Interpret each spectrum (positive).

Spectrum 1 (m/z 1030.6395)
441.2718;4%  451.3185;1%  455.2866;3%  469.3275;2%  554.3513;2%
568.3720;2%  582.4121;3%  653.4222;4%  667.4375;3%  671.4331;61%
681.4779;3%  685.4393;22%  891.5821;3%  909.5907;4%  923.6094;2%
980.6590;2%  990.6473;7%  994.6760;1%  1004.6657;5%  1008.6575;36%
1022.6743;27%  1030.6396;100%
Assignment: Tentatively CC(C)CCCCCCCCC1CC(=O)NC(CCC(=O)O)C(=O)NC(CC(C)C)C(=O)NC(CC(C)C)C(=O)NC(C(C)C)C(=O)NC(CC(=O)O)C(=O)NC(CC(C)C)C(=O)NC(C(C)C)C(=O)O1 or a related isomer (C51H89N7O13, [M+Na]+). Likely class: Peptidomimetics. This ion alone may not settle the call. It comes off at 9.8 min.

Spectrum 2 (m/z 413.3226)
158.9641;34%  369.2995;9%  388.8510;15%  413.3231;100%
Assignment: Ion formula probably C22H46NaO5+. Possibly formed in the source. It comes off at 9.6 min.

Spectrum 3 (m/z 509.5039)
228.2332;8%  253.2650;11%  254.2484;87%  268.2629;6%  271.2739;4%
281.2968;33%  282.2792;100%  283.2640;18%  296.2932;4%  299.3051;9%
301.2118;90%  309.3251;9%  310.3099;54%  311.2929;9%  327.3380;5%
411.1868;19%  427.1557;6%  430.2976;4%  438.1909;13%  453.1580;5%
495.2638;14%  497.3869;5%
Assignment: Ion formula probably C32H65N2O2+. It comes off at 9.9 min.
Assigned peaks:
  327.3380: C20H43N2O+
  311.2929: C20H39O2+
  310.3099: C20H40NO+
  309.3251: C20H41N2+
  299.3051: C18H39N2O+
  296.2932: C19H38NO+
  283.2640: C18H35O2+
  282.2792: C18H36NO+
  268.2629: C17H34NO+
  254.2484: C16H32NO+
  253.2650: C16H33N2+
  228.2332: C14H30NO+

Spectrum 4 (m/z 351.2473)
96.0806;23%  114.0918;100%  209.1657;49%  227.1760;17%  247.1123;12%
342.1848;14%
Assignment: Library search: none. Candidate ion formulas, none certain: C20H35N2OS+ (score 0.08, explains 66%). Low-mass fragments fit 114.0918 C6H12NO+, 96.0806 C6H10N+. It comes off at 3.5 min.

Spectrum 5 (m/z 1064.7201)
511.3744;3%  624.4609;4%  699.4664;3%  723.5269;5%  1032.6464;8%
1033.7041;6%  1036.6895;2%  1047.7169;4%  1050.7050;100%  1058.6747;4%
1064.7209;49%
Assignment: Ion formula probably C55H98N7O13+. Likely class: Peptidomimetics. This scan alone may not settle the call. It comes off at 9.8 min.
Assigned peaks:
  1064.7209: C55H98N7O13+ (precursor)
  1050.7050: C54H96N7O13+

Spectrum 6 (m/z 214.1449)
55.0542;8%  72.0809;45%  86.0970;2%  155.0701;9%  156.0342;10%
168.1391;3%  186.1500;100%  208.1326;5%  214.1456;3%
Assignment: Ion formula probably C11H20NO3+. This scan alone may not settle the call. It comes off at 6.6 min.

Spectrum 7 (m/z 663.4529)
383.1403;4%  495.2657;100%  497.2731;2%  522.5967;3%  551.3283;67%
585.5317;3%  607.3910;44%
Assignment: [M+H]+ of C42H63O4P, probably Tris(2,4-di-tert-butylphenyl)phosphate, CC(C)(C)c1ccc(OP(=O)(Oc2ccc(C(C)(C)C)cc2C(C)(C)C)Oc2ccc(C(C)(C)C)cc2C(C)(C)C)c(C(C)(C)C)c1. Likely class: Organic phosphoric acids and derivatives. It comes off at 9.9 min.
Assigned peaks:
  607.3910: C38H56O4P+
  551.3283: C34H48O4P+
  495.2657: C30H40O4P+
  383.1403: C22H24O4P+
Candidates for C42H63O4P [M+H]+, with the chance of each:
  Tris(2,4-di-tert-butylphenyl)phosphate, CC(C)(C)c1ccc(OP(=O)(Oc2ccc(C(C)(C)C)cc2C(C)(C)C)Oc2ccc(C(C)(C)C)cc2C(C)(C)C)c(C(C)(C)C)c1: 0.79
  tris(3,5-ditert-butylphenyl) phosphate, CC(C)(C)c1cc(OP(=O)(Oc2cc(C(C)(C)C)cc(C(C)(C)C)c2)Oc2cc(C(C)(C)C)cc(C(C)(C)C)c2)cc(C(C)(C)C)c1: 0.04
  not listed: 0.17

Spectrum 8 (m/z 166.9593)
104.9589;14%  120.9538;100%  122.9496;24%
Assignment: Likely inorganic or metal-containing ion. It comes off at 0.4 min.

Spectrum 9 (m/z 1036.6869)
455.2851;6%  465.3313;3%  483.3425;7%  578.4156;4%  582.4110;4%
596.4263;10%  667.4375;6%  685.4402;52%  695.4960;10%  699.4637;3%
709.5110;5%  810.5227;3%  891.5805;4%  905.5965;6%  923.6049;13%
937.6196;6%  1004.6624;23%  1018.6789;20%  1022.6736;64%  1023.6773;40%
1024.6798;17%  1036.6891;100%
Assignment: Tentatively COC(=O)CCC1NC(=O)CC(CCCCCCCCC(C)C)OC(=O)C(C(C)C)NC(=O)C(CC(C)C)NC(=O)C(CC(=O)OC)NC(=O)C(C(C)C)NC(=O)C(CC(C)C)NC(=O)C(CC(C)C)NC1=O or a related isomer (C53H93N7O13, [M+H]+). Likely class: Peptidomimetics. It comes off at 10.2 min.
Assigned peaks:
  1036.6891: C53H94N7O13+ (precursor)
  1023.6773: C52H93N7O13+•
  1022.6736: C52H92N7O13+
  1018.6789: C53H92N7O12+
  1004.6624: C52H90N7O12+
  937.6196: C48H85N6O12+
  923.6049: C47H83N6O12+

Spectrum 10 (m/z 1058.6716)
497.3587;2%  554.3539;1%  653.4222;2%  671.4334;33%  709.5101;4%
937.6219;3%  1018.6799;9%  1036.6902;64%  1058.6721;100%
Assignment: Ion formula C53H93N7NaO13+; adduct and structure open. This ion alone may not settle the call. It comes off at 8.8 min.

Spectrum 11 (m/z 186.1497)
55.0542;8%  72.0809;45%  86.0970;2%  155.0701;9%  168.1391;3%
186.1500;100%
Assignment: Ion formula probably C10H20NO2+. It comes off at 6.6 min.
Assigned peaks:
  186.1500: C10H20NO2+ (precursor)
  168.1391: C10H18NO+
  86.0970: C5H12N+
  72.0809: C4H10N+
  55.0542: C4H7+

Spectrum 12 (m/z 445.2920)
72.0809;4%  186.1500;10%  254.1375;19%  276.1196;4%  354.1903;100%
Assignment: Ion formula C22H41N2O7+; adduct and structure open. This ion alone may not settle the call. Some main peaks are unassigned, so the spectrum may be mixed. It comes off at 6.6 min.

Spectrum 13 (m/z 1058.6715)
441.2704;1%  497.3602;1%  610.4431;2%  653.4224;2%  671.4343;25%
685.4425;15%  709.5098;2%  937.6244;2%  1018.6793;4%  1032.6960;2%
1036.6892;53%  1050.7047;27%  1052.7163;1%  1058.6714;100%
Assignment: Ion formula C53H93N7NaO13+; adduct and structure open. This ion alone may not settle the call. It comes off at 9.2 min.

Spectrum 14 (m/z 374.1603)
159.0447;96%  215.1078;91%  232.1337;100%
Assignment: Ion formula probably C20H24NO6+. It comes off at 5.1 min.
Assigned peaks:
  232.1337: C14H18NO2+
  215.1078: C14H15O2+
  159.0447: C10H7O2+

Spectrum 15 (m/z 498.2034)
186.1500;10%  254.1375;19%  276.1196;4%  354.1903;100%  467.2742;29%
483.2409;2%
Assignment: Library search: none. Candidate ion formulas, none certain: C20H38NO9P2+ (score 0.11, explains 62%). It comes off at 6.6 min.

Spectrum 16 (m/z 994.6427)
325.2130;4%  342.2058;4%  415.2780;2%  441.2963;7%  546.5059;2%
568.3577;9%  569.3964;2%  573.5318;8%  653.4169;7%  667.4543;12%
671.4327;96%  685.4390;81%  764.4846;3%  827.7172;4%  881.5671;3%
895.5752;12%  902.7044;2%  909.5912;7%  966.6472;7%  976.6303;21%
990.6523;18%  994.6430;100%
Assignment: Ion formula probably C50H88N7O13+. It comes off at 9.4 min.
Assigned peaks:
  994.6430: C50H88N7O13+ (precursor)
  976.6303: C50H86N7O12+
  966.6472: C49H88N7O12+
  909.5912: C46H81N6O12+
  895.5752: C45H79N6O12+
  653.4169: C38H57N2O7+
  573.5318: C32H69N4O4+
  342.2058: C21H28NO3+
Candidates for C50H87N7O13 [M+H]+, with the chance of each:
  CCCCCCCCCC1CC(=O)NC(CCC(=O)O)C(=O)NC(CC(C)C)C(=O)NC(CC(C)C)C(=O)NC(C(C)C)C(=O)NC(CC(=O)O)C(=O)NC(CC(C)C)C(=O)NC(CC(C)C)C(=O)O1: 0.13
  Lipopeptide NO, CC(C)CCCCCCC1CC(=O)NC(CCC(=O)O)C(=O)NC(CC(C)C)C(=O)NC(CC(C)C)C(=O)NC(C(C)C)C(=O)NC(CC(=O)O)C(=O)NC(CC(C)C)C(=O)NC(CC(C)C)C(=O)O1: 0.09
  not listed: 0.78

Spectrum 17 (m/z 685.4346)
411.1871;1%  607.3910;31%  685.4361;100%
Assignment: Tentatively Tris(2,4-di-tert-butylphenyl)phosphate, CC(C)(C)c1ccc(OP(=O)(Oc2ccc(C(C)(C)C)cc2C(C)(C)C)Oc2ccc(C(C)(C)C)cc2C(C)(C)C)c(C(C)(C)C)c1 or a related isomer (C42H63O4P, [M+Na]+). This scan alone may not settle the call. It comes off at 9.9 min.
Candidates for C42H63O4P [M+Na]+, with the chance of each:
  Tris(2,4-di-tert-butylphenyl)phosphate, CC(C)(C)c1ccc(OP(=O)(Oc2ccc(C(C)(C)C)cc2C(C)(C)C)Oc2ccc(C(C)(C)C)cc2C(C)(C)C)c(C(C)(C)C)c1: 0.23
  not listed: 0.77

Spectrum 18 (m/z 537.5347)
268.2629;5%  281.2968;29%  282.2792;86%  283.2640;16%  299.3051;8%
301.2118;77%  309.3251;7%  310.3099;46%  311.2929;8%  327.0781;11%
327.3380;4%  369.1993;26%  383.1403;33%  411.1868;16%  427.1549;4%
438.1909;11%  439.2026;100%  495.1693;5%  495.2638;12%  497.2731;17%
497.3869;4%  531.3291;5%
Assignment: Ion formula probably C34H69N2O2+. This scan alone may not settle the call. Some main peaks are unassigned, so the spectrum may be mixed. It comes off at 9.9 min.

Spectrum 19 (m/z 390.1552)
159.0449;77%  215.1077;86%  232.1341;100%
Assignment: Likely formula C20H23NO7 ([M+H]+, ion C20H24NO7+). It comes off at 5.2 min.
Assigned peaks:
  232.1341: C14H18NO2+
  215.1077: C14H15O2+
  159.0449: C10H7O2+
Candidates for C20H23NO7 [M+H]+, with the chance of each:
  AI-77-F, CC(C)CC(NC(=O)C(O)C1C=CC(=O)O1)C1Cc2cccc(O)c2C(=O)O1: 0.37
  not listed: 0.63

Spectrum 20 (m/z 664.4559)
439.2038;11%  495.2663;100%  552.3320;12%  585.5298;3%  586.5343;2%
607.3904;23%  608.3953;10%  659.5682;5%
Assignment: Tentatively Tris(2,4-di-tert-butylphenyl)phosphate, CC(C)(C)c1ccc(OP(=O)(Oc2ccc(C(C)(C)C)cc2C(C)(C)C)Oc2ccc(C(C)(C)C)cc2C(C)(C)C)c(C(C)(C)C)c1 or a related isomer (C42H63O4P, [M+H]+). The selected precursor is its M+1 isotope peak. It comes off at 10.1 min.

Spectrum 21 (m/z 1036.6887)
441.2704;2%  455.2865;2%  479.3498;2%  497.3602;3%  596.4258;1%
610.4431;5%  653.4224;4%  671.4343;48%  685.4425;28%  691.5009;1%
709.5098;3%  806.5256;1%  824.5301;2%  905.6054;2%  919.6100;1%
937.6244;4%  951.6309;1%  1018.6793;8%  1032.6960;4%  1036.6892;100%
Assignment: Likely formula C53H93N7O13 ([M+H]+, ion C53H94N7O13+). Likely class: Peptidomimetics. It comes off at 9.2 min.
Assigned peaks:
  1036.6892: C53H94N7O13+ (precursor)
  1018.6793: C53H92N7O12+
  937.6244: C48H85N6O12+
  685.4425: C39H61N2O8+

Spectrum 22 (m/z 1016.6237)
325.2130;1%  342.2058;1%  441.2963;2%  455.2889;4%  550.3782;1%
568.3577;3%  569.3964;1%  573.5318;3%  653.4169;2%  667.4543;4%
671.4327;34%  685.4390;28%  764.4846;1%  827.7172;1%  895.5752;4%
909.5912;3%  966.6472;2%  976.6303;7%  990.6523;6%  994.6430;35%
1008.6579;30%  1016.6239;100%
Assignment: Ion formula probably C46H83N13NaO11+. It comes off at 9.4 min.
Candidates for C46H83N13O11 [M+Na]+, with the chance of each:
  CCCC(NC(=O)C(NC(=O)C(NC(=O)C(NC(=O)CNC(=O)CN(C)C(C)=O)C(C)C)C(C)CC)C(C)O)C(=O)NC(C(=O)NC(CCCN=C(N)N)C(=O)N1CCCC1C(=O)NCC)C(C)CC: 0.30
  not listed: 0.70

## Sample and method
Organism or sample type: Bacillus
Instrument: Waters Vion IMS QTof
Preparation in this study: Broth supernatant extracted with ethyl acetate, dried, resuspended in 1:1 acetonitrile:water with 1% formic acid, diluted in methanol, filtered. UPLC BEH C18 reversed phase, low pH, Vion IMS QTof.
Material: fermentation broth supernatant
Strain: Bacillus phylogenetic group B2
Extract: ethyl acetate
Sample: chromatography: Reversed phase; ACQUITY UPLC BEH C18 (50 x 2.1mm,1.7um)
Dataset: Metabolomics and Molecular Networking-Guided Screening of Bacillus-Derived Bioactive Compounds Against a Highly Lethal Vibrio Species
